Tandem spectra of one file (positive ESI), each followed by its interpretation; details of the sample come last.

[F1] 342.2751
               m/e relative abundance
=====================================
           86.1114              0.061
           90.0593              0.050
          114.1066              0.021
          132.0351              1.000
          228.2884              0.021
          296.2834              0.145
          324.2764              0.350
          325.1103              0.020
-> Composition C18H36N3O3+; not identified further. A better scan would help confirm this. Some main peaks are unassigned, so the spectrum may be mixed. Observed at 6.1 min.

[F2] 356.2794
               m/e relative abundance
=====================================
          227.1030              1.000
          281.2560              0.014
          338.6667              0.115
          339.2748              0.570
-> Composition C20H38NO4+; not identified further. A better scan would help confirm this. Some main peaks are unassigned, so the spectrum may be mixed. Observed at 6.3 min.

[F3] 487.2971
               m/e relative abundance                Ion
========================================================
          263.0464              0.013
          319.1098              0.193       C17H20O4P+
          375.1727              1.000       C21H28O4P+
          431.2350              0.149 C25H36O4P+ loss of C4H8
-> Tentatively CC(C)(C)c1cc2c(c(C(C)(C)C)c1)OP(=O)(O)Oc1c(cc(C(C)(C)C)cc1C(C)(C)C)C2 (C29H43O4P, [M+H]+). Class: Organic phosphoric acids and derivatives. Observed at 5.9 min.
Chance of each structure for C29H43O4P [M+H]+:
CC(C)(C)c1cc2c(c(C(C)(C)C)c1)OP(=O)(O)Oc1c(cc(C(C)(C)C)cc1C(C)(C)C)C2, p=54%
CC(C)(C)c1ccc2c(C(C)(C)C)c1Cc1c(C(C)(C)C)ccc(c1C(C)(C)C)OP(=O)(O)O2, p=4%
COP1(=O)Oc2c(cc(C(C)(C)C)cc2C(C)(C)C)-c2cc(C(C)(C)C)cc(C(C)(C)C)c2O1, p=4%
CC(C)(C)c1cc2c(c(C(C)(C)C)c1)Cc1c(cc(C(C)(C)C)cc1C(C)(C)C)OP(=O)(O)O2, p=4%
not listed, p=34%

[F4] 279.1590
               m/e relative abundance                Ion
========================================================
           95.0858              0.023
          105.0189              0.015
          137.0978              0.015
          149.0235              1.000          C8H5O3+
          202.2124              0.014
          236.1141              0.016
          261.2219              0.024
-> Tentatively Dibutyl phthalate, CCCCOC(=O)c1ccccc1C(=O)OCCCC or a related isomer (C16H22O4, [M+H]+). Observed at 5.9 min.
Chance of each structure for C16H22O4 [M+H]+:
Dibutyl phthalate, CCCCOC(=O)c1ccccc1C(=O)OCCCC, p=52%
Diisobutyl phthalate, CC(C)COC(=O)c1ccccc1C(=O)OCC(C)C, p=7%
MEHP, CCCCC(CC)COC(=O)c1ccccc1C(=O)O, p=5%
not listed, p=36%

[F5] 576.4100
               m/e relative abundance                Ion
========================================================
          121.0649              0.232           C8H9O+
          131.0706              0.053         C6H11O3+
          133.0862              1.000         C6H13O3+
          147.0808              0.146         C10H11O+
          149.0962              0.046         C10H13O+
          163.1115              0.029
          165.0913              0.375        C10H13O2+
          167.1065              0.029
          175.0966              0.030
          177.1125              0.271         C8H17O4+
          191.1066              0.044        C12H15O2+
          209.1176              0.181        C12H17O3+
          211.1326              0.028
          221.1390              0.050        C10H21O5+
          233.1904              0.449         C16H25O+
          235.1331              0.031
          259.2064              0.074         C18H27O+
          277.2167              0.920        C18H29O2+
          321.2430              0.092
          403.2332              0.029
          447.2598              0.118        C22H39O9+
          559.3832              0.079 C30H55O9+ loss of NH3
-> Tentatively Anapoe-X-114, CC(C)(C)CC(C)(C)c1ccc(OCCOCCOCCOCCOCCOCCOCCOCCO)cc1 (C30H54O9, [M+NH4]+). Observed at 5.9 min.
Chance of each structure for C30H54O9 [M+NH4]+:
Anapoe-X-114, CC(C)(C)CC(C)(C)c1ccc(OCCOCCOCCOCCOCCOCCOCCOCCO)cc1, p=61%
not listed, p=39%

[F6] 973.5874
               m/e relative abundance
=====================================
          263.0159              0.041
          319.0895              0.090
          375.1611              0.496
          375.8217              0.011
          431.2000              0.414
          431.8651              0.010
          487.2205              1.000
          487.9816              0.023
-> Best ion formula, uncertain: C58H87O8P2+. A better scan would help confirm this. Observed at 6.0 min.
Chance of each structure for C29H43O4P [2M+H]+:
CC(C)(C)c1cc2c(c(C(C)(C)C)c1)OP(=O)(O)Oc1c(cc(C(C)(C)C)cc1C(C)(C)C)C2, p=30%
not listed, p=70%

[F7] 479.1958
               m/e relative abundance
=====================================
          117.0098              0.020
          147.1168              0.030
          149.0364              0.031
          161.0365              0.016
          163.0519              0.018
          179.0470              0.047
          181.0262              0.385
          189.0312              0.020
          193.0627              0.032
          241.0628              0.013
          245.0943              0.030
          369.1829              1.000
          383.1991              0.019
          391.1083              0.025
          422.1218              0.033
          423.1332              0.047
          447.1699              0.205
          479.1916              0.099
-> Neutral losses: CH4O to 447.1699. Candidate ion formulas, none certain: C21H37O8P2+ 0.35; C26H33NaO5P+ 0.09. Observed at 5.5 min.

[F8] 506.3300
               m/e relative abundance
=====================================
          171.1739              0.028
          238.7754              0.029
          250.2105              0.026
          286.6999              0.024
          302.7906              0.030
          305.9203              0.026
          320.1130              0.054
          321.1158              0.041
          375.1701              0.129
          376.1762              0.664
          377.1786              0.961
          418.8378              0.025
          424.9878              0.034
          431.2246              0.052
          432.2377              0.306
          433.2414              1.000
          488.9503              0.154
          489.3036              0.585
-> Best ion formula, uncertain: C29H47NO4P+. The selected precursor is its M+2 isotope peak. Observed at 5.6 min.

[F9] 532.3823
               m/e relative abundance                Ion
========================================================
          121.0649              0.348           C8H9O+
          133.0862              1.000
          147.0807              0.128         C10H11O+
          165.0913              0.548        C10H13O2+
          167.1073              0.034
          177.1124              0.279
          191.1068              0.060        C12H15O2+
          209.1176              0.248        C12H17O3+
          211.1332              0.036
          221.1390              0.039
          233.1904              0.467 C16H25O+ (piece *CCOc1ccc(C(C)(C)CC(C)(C)C)cc1)
          259.2061              0.051         C18H27O+
          277.2167              0.889 C18H29O2+ (piece *CCOCCOc1ccc(C(C)(C)CC(C)(C)C)cc1)
          315.1806              0.065        C16H27O6+
          319.1093              0.030
          321.2430              0.109
          359.2071              0.061        C18H31O7+
          375.1727              0.738
          403.2335              0.358 C20H35O8+ (piece *c1ccc(OCCOCCOCCOCCOCCOCCOCCO)cc1)
          431.2351              0.623
          487.2982              0.220
          515.3586              0.130 C28H51O8+ loss of NH3
-> [M+NH4]+ of C28H50O8, probably CC(C)(C)CC(C)(C)c1ccc(OCCOCCOCCOCCOCCOCCOCCO)cc1. Observed at 5.9 min.
Chance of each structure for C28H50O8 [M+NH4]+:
CC(C)(C)CC(C)(C)c1ccc(OCCOCCOCCOCCOCCOCCOCCO)cc1, p=73%
not listed, p=27%

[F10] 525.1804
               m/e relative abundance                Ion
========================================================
          141.0702              0.016
          147.1171              0.048          C11H15+
          159.0807              0.014
          227.0474              0.018
          239.0471              0.054       C11H12O4P+
          295.1094              0.010
          337.0243              0.453      C11H15O8P2+
          413.0557              0.385      C17H19O8P2+
          469.1179              1.000 C21H27O8P2+ loss of C4H8
          525.1807              0.349        precursor
-> Best ion formula, uncertain: C25H35O8P2+. Observed at 5.2 min.
Chance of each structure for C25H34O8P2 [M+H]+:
CC(C)(C)c1ccc(OP2(=O)OCC3(COP(=O)(Oc4ccccc4)OC3)CO2)c(C(C)(C)C)c1 (in silico), p=13%
not listed, p=87%

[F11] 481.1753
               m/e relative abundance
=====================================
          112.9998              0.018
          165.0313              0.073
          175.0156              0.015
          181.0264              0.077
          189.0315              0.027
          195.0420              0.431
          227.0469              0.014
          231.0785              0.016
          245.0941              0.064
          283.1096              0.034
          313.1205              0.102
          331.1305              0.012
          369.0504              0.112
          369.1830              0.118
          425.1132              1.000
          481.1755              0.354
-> Neutral losses: C4H8 to 425.1132. Candidate ion formulas, none certain: C20H35O9P2+ 0.46; C25H31NaO6P+ 0.21. Observed at 5.2 min.

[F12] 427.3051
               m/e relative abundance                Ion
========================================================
           93.0697              0.039
          103.0541              0.010
          119.0494              0.020
          121.0648              1.000           C8H9O+
          133.0861              0.818
          135.0809              0.014
          147.0806              0.190         C10H11O+
          149.0965              0.033
          163.1121              0.012
          165.0913              0.914        C10H13O2+
          173.0953              0.011
          177.1123              0.107
          185.1172              0.024
          191.1057              0.013
          209.1174              0.311        C12H17O3+
          227.1283              0.064        C12H19O4+
          233.1903              0.508         C16H25O+
          271.1544              0.071        C14H23O5+
          277.2165              0.456        C18H29O2+
          315.1806              0.470        C16H27O6+
          321.2421              0.012
          427.3056              0.013        precursor
-> Tentatively CC(C)(C)CC(C)(C)c1ccc(OCCOCCOCCOCCOCCO)cc1 (C24H42O6, [M+H]+). Observed at 6.1 min.
Chance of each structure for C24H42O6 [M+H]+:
CC(C)(C)CC(C)(C)c1ccc(OCCOCCOCCOCCOCCO)cc1, p=69%
CCCCCC(C)(C)c1ccc(OCCOCCOCCOCCOCCO)cc1, p=4%
not listed, p=27%

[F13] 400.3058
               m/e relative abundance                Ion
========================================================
           91.0498              0.013
          121.0648              0.271           C8H9O+
          133.0861              0.225
          147.0806              0.039
          165.0912              0.371        C10H13O2+
          177.1125              0.056
          183.1017              0.043        C10H15O3+
          199.0735              0.013
          209.1177              0.111        C12H17O3+
          227.1277              0.031
          233.1909              0.039
          264.7661              0.011
          270.9937              0.011
          271.0062              0.010
          271.1544              1.000        C14H23O5+
          277.0730              0.010
          277.2166              0.084
          383.2814              0.032
-> Tentatively Triton X-45(n=4), CC(C)(C)CC(C)(C)c1ccc(OCCOCCOCCOCCO)cc1 (C22H38O5, [M+NH4]+). Observed at 6.2 min.
Chance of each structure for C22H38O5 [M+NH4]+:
Triton X-45(n=4), CC(C)(C)CC(C)(C)c1ccc(OCCOCCOCCOCCO)cc1, p=64%
CCCCCC(C)(C)c1ccc(OCCOCCOCCOCCO)cc1, p=4%
not listed, p=32%

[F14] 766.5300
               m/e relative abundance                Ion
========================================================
          121.0649              0.092           C8H9O+
          131.0705              0.123         C6H11O3+
          133.0861              1.000         C6H13O3+
          147.0807              0.110         C10H11O+
          149.0963              0.054         C10H13O+
          165.0912              0.142        C10H13O2+
          175.0968              0.088         C8H15O4+
          177.1123              0.304         C8H17O4+
          191.1068              0.059        C12H15O2+
          193.1227              0.047        C12H17O2+
          209.1174              0.065        C12H17O3+
          211.1331              0.047        C12H19O3+
          221.1389              0.056        C10H21O5+
          235.1335              0.037
          247.2059              0.410         C17H27O+
          273.2218              0.102         C19H29O+
          289.2533              0.042         C20H33O+
          291.2323              0.769        C19H31O2+
          317.2479              0.045        C21H33O2+
          335.2585              0.085        C21H35O3+
          749.5067              0.044 C39H73O13+ loss of NH3
          766.5336              0.053        precursor
-> Tentatively CCCCCCCCCc1ccc(OCCOCCOCCOCCOCCOCCOCCOCCOCCOCCOCCOCCO)cc1 or a related isomer (C39H72O13, [M+NH4]+). Observed at 6.2 min.
Chance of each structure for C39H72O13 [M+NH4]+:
CCCCCCCCCc1ccc(OCCOCCOCCOCCOCCOCCOCCOCCOCCOCCOCCOCCO)cc1, p=36%
CCC(C)CCC(CC)c1ccc(OCCOCCOCCOCCOCCOCCOCCOCCOCCOCCOCCOCCO)cc1, p=4%
CCCCCCC(C)(C)c1ccc(OCCOCCOCCOCCOCCOCCOCCOCCOCCOCCOCCOCCO)cc1, p=3%
not listed, p=57%

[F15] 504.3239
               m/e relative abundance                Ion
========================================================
          217.0989              0.036
          319.1096              0.060       C17H20O4P+
          375.1724              1.000       C21H28O4P+
          431.2348              0.702 C25H36O4P+ loss of C4H11N
          447.1704              0.016
          448.1738              0.028
          487.2978              0.189 C29H44O4P+ loss of NH3
-> Best ion formula, uncertain: C29H47NO4P+. Observed at 5.3 min.
Chance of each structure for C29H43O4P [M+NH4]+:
CC(C)(C)c1cc2c(c(C(C)(C)C)c1)OP(=O)(O)Oc1c(cc(C(C)(C)C)cc1C(C)(C)C)C2, p=47%
not listed, p=53%

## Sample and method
Instrument: LTQ Velos ETD
Preparation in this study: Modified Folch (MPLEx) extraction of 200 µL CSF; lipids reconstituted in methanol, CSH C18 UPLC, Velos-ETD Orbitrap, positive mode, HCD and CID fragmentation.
Method: lipidomics LC-MS/MS positive mode
Run type: pooled QC
Dataset: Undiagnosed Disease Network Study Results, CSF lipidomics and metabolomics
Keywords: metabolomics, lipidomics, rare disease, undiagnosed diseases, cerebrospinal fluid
